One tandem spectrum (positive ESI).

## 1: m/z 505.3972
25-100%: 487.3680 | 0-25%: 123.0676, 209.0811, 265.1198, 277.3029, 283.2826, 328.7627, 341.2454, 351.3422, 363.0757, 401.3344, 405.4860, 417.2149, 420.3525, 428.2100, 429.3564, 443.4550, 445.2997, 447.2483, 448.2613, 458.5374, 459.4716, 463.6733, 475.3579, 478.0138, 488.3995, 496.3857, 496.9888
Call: Best ion formula, uncertain: C30H53N2O4+. A better scan would help confirm this. Elutes at 76.8 min.

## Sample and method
Species: Mus musculus
Mass spectrometer: LTQ Orbitrap Velos
This injection: material: brain cortex; extract: MPLEx chloroform/methanol, lipid phase; strain: C57BL/6J; time: 6 days; treatment: wild-type West Nile virus; method: LC-MS/MS lipidomics, positive mode, C18 150 mm
Title: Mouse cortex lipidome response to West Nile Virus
